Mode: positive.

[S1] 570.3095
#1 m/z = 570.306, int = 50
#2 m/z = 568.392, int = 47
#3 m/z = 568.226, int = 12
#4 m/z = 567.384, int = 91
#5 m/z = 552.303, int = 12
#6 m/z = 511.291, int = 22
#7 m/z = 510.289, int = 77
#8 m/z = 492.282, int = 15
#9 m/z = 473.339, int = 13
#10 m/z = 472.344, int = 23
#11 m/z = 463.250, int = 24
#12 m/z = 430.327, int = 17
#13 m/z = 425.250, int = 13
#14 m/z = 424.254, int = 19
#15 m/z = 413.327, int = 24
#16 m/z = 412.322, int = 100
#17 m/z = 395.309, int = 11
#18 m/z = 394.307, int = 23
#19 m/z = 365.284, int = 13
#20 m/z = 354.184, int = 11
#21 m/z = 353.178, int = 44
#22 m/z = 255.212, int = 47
Precursor loses H2O to 552.303, C2H4O2 to 510.289, C6H10O4 to 424.254. Eluted at 294 s.

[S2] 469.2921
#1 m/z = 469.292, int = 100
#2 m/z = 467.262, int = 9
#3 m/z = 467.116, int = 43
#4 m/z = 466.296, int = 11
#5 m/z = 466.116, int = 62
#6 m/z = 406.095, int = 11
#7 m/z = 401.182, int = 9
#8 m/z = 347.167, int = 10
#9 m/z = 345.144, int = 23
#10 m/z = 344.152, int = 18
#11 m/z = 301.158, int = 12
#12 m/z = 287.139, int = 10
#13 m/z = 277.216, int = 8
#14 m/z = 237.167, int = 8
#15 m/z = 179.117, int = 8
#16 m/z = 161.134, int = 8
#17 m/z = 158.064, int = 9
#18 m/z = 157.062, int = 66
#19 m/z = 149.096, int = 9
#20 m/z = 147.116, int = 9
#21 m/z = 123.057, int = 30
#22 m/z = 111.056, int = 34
Small ions: 161.134 C12H17+, 111.056 C5H7N2O+. Eluted at 294 s.

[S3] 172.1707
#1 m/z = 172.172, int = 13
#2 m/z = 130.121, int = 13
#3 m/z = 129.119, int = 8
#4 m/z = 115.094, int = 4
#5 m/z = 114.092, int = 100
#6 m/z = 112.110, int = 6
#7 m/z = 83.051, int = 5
Best ion formula, uncertain: C10H22NO+. This spectrum alone may not be enough to confirm it. Eluted at 297 s.
Structure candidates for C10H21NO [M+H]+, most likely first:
WS-23, CNC(=O)C(C)(C(C)C)C(C)C: 28%
other: 72%
Fragment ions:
114.092 C6H12NO+ (C4H10 lost)
172.172 precursor

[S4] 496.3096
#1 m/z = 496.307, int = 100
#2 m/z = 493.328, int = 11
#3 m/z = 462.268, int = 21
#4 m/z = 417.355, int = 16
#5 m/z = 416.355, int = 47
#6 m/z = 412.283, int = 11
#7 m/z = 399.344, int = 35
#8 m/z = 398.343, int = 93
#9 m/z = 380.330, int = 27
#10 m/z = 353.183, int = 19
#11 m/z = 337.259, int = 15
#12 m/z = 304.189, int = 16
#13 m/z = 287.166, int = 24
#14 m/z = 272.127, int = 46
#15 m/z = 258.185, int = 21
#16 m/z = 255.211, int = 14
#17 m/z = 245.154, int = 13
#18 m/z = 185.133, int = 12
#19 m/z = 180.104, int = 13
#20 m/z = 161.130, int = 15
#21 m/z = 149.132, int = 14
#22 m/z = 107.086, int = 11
Precursor loses SO3 to 416.355. Small ions: 107.086 C8H11+. Eluted at 297 s.

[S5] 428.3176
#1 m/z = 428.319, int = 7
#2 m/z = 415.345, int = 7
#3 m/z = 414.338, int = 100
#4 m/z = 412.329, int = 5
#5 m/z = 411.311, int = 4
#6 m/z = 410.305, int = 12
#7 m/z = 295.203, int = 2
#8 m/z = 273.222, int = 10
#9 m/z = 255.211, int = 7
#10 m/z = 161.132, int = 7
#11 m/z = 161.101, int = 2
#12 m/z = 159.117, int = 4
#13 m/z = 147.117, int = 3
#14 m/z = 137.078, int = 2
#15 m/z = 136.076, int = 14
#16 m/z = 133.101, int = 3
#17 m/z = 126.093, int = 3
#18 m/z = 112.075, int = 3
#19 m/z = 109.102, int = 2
Best ion formula, uncertain: C27H42NO3+. Much of the strong signal is not assigned to this ion. Eluted at 299 s.

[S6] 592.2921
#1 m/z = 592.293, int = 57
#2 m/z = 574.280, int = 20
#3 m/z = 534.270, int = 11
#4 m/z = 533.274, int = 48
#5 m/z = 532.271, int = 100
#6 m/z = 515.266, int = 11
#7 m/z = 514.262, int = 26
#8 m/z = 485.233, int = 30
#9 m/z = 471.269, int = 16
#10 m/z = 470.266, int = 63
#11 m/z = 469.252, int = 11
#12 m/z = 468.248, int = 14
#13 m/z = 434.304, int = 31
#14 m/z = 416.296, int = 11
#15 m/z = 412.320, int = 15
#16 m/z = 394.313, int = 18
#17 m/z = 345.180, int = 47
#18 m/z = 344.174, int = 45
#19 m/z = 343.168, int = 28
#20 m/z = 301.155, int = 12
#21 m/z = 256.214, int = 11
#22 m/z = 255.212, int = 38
C29H47NNaO8S+; most likely C29H47NO8S as [M+Na]+. No structure assigned. Another ion of the same compound would help confirm this. Eluted at 300 s.
Fragment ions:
255.212 C19H27+
301.155 C14H23NO6+•
344.174 C16H26NO7+
412.320 C25H43NNaO2+ (C4H4O6S lost)
470.266 C26H39NaO6+•
514.262 C27H41NNaO5S+ (C2H6O3 lost)
532.271 C27H43NNaO6S+ (C2H4O2 lost)
534.270 C29H42O7S+•
592.293 precursor

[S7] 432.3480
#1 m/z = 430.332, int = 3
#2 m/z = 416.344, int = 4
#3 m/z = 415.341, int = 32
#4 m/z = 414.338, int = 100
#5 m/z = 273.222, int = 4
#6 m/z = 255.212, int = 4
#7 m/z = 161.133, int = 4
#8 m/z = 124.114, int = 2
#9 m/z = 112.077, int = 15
[M+H]+ of C27H45NO3; a weak lead is CC1CNC2C(C)C3C(CC4C5CCC6CC(O)CCC6(C)C5CCC43C)OC2(O)C1 or something close to it. Eluted at 301 s.
Structure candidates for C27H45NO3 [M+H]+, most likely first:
CC1CNC2C(C)C3C(CC4C5CCC6CC(O)CCC6(C)C5CCC43C)OC2(O)C1: 35%
CC1CNC2(CC1O)OC1CC3C4CCC5CC(O)CCC5(C)C4CCC3(C)C1C2C: 6%
Peimine, CC1CCC2N(C1)CC1C3CC4C(CC(O)C5CC(O)CCC54C)C3CCC1C2(C)O: 3%
other: 56%
Fragment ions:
112.077 C6H10NO+
273.222 C19H29O+ (C8H17NO2 lost)
414.338 C27H44NO2+ (H2O lost)

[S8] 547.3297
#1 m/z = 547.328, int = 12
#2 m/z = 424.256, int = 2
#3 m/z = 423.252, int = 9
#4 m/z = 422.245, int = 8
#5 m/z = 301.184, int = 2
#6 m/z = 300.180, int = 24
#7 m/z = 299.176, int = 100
C32H43N4O4+; most likely C32H42N4O4 as [M+H]+. No structure assigned. Eluted at 302 s.
Fragment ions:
299.176 C18H23N2O2+
422.245 C25H32N3O3+ (C7H11NO lost)
547.328 precursor

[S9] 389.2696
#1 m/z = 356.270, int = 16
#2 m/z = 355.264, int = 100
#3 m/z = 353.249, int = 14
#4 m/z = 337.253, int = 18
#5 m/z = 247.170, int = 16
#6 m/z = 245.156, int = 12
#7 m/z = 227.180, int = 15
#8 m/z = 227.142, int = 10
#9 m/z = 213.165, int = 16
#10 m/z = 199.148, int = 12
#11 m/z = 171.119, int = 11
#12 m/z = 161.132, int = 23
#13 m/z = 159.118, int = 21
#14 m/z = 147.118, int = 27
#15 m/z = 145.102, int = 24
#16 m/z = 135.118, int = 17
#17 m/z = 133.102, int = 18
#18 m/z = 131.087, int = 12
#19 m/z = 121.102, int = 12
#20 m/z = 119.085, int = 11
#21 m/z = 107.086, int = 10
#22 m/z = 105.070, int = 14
The ion is C24H37O4+. Likely class: Steroids and steroid derivatives. Eluted at 310 s.
Fragment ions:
105.070 C8H9+
107.086 C8H11+
121.102 C9H13+
131.087 C10H11+
133.102 C10H13+
135.118 C10H15+
145.102 C11H13+
147.118 C11H15+
159.118 C12H15+
213.165 C16H21+ (C8H16O4 lost)
227.180 C17H23+ (C7H14O4 lost)
245.156 C16H21O2+ (C8H16O2 lost)
247.170 C16H23O2+ (C8H14O2 lost)
353.249 C24H33O2+ (2 H2O lost)

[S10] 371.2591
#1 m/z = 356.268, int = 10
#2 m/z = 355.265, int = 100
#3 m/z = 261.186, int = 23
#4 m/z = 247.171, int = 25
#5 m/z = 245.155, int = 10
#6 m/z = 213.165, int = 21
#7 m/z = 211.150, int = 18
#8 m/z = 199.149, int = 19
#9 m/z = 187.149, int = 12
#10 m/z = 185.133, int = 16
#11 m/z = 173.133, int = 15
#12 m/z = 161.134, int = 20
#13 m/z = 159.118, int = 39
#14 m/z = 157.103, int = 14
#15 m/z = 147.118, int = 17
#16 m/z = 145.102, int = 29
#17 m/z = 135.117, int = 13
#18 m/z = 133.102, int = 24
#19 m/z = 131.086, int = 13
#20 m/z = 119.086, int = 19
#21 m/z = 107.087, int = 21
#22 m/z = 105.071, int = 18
The ion is C24H35O3+. Eluted at 310 s.
Fragment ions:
105.071 C8H9+
107.087 C8H11+
119.086 C9H11+
131.086 C10H11+
133.102 C10H13+
135.117 C10H15+
145.102 C11H13+
147.118 C11H15+
159.118 C12H15+
161.134 C12H17+
173.133 C13H17+ (C11H18O3 lost)
185.133 C14H17+ (C10H18O3 lost)
187.149 C14H19+ (C10H16O3 lost)
199.149 C15H19+ (C9H16O3 lost)
211.150 C16H19+ (C8H16O3 lost)
213.165 C16H21+ (C8H14O3 lost)
245.155 C16H21O2+ (C8H14O lost)
247.171 C16H23O2+ (C8H12O lost)
261.186 C17H25O2+ (C7H10O lost)

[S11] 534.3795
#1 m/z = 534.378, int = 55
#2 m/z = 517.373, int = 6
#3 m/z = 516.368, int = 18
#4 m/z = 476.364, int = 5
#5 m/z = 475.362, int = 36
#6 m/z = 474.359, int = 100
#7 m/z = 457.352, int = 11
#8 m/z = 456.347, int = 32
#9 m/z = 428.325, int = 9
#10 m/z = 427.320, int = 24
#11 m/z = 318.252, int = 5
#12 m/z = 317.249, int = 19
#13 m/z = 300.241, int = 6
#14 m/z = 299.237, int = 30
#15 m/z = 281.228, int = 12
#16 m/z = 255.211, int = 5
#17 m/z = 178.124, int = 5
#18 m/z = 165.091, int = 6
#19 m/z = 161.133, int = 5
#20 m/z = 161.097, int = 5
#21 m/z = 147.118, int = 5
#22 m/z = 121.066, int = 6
Precursor loses C2H4O2 to 474.359. Small ions: 121.066 C8H9O+. Eluted at 313 s.

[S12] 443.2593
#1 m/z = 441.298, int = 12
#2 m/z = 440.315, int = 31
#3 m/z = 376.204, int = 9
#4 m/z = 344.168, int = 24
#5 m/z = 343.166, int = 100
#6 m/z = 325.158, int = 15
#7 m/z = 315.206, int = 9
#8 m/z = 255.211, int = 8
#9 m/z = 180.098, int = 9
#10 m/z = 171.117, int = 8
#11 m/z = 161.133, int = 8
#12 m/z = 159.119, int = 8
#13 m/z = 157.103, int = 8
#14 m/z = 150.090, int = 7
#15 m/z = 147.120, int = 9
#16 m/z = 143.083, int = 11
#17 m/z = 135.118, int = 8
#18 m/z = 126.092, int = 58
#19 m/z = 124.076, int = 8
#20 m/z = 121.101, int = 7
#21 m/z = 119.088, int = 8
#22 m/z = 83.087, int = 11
Small ions: 171.117 C13H15+, 161.133 C12H17+, 135.118 C10H15+, 83.087 C6H11+. Eluted at 315 s.

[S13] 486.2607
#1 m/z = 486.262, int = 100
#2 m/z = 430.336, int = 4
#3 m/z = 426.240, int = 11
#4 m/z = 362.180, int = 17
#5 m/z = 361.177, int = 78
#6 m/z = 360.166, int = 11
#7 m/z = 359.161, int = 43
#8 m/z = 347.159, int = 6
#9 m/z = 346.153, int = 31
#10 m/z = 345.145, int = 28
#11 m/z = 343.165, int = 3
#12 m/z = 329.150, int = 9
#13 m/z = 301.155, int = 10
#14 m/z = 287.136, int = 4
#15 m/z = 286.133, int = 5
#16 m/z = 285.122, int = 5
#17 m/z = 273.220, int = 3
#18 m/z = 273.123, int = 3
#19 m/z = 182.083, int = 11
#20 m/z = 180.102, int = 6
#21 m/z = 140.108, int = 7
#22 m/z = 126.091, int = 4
C26H36N3O6+; most likely C26H35N3O6 as [M+H]+. No structure assigned. Eluted at 316 s.
Fragment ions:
126.091 C7H12NO+
140.108 C8H14NO+
180.102 C10H14NO2+
182.083 C9H12NO3+
273.220 C14H29N2O3+
301.155 C17H21N2O3+ (C9H15NO3 lost)
329.150 C18H21N2O4+ (C8H15NO2 lost)
345.145 C18H21N2O5+ (C8H15NO lost)
346.153 C18H22N2O5+•
359.161 C19H23N2O5+ (C7H13NO lost)
361.177 C19H25N2O5+ (C7H11NO lost)
426.240 C24H32N3O4+ (C2H4O2 lost)
486.262 precursor

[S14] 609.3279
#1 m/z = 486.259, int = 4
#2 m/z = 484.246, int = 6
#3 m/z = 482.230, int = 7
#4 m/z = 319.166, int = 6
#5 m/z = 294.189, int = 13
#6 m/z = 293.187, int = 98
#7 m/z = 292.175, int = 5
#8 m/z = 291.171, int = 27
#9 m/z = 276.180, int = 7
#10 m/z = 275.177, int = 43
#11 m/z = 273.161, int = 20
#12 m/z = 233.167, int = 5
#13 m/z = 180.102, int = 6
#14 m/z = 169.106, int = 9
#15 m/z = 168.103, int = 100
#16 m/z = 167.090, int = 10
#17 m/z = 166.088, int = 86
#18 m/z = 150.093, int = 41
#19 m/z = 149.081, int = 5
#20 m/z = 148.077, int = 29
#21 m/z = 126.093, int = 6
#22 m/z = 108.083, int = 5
C33H45N4O7+; most likely C33H44N4O7 as [M+H]+. No structure assigned. Likely class: Tetrapyrroles and derivatives. Eluted at 316 s.
Structure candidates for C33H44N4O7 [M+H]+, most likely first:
CCC1=C(C)C(Cc2[nH]c(Cc3[nH]c(CC4NC(=O)C(C)=C4CCO)c(C)c3CCC(=O)O)c(CCC(=O)O)c2C)NC1=O: 10%
other: 90%
Fragment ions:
126.093 C7H12NO+
148.077 C9H10NO+
150.093 C9H12NO+
166.088 C9H12NO2+
168.103 C9H14NO2+
180.102 C10H14NO2+
233.167 C14H21N2O+
273.161 C16H21N2O2+
275.177 C16H23N2O2+
291.171 C16H23N2O3+
293.187 C16H25N2O3+
319.166 C17H23N2O4+
482.230 C26H32N3O6+ (C7H13NO lost)
484.246 C26H34N3O6+ (C7H11NO lost)

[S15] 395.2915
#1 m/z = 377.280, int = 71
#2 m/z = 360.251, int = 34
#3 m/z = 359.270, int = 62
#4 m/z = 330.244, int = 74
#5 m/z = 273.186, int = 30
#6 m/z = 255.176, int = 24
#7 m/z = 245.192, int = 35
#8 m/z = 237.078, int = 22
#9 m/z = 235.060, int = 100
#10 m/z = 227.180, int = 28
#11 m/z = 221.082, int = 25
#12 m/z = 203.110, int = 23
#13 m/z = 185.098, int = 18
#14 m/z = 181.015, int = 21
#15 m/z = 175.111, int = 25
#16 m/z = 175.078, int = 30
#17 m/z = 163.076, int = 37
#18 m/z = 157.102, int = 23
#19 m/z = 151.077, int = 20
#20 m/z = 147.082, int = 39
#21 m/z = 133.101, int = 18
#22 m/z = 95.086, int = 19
The ion is C22H39N2O4+. A better scan would help confirm this. Eluted at 318 s.

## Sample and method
Source given for the study: food metagenome
MS platform: maXis
Study design: Untargeted LC-MS/MS metabolomics of a plate of diverse complex food samples from the Global FoodOmics project. Each run is a different food item extracted with ethanol; no treatment comparison is designed.
Preparation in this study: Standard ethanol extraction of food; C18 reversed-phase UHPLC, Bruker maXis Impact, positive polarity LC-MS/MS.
Sample metadata: material: food; method: C18 RP-UHPLC, positive polarity, maXis Impact; extract: ethanol
Project: GFOP - Food - Plate9 complex
Tags: Global FoodOmics, GFOP, food, complex, metabolome, microbiome
